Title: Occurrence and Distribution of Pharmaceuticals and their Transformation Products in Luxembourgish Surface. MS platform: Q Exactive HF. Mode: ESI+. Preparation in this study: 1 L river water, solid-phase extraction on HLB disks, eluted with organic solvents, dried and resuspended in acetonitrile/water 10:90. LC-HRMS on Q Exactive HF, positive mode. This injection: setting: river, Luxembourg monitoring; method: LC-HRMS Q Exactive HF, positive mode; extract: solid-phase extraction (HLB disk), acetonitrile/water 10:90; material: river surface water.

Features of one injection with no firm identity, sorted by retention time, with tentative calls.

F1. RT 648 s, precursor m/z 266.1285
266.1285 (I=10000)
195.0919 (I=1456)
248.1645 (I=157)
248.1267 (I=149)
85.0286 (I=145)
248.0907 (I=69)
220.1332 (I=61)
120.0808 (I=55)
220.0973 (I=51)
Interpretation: Ion formula probably C16H16N3O+. Another ion of the same compound would help confirm this. Estimated probability 0.67.
Annotated peaks: 266.1285: C16H16N3O+ precursor; 195.0919: C13H11N2+ (C3H5NO lost)

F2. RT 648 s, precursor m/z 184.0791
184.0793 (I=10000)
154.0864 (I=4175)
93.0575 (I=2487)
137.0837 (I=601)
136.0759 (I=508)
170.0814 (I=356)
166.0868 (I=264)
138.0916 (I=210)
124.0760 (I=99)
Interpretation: Losses from the precursor: CH4S to 136.0759. Small ions: 138.0916 C8H12NO+, 136.0759 C8H10NO+.

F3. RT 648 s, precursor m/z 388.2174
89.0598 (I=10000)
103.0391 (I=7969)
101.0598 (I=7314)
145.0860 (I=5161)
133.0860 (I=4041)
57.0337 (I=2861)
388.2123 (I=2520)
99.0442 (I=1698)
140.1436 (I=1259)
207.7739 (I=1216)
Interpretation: Probably not a sample metabolite as such: magnesium adduct ion, MgC17H34NO7+. Estimated probability 0.52.
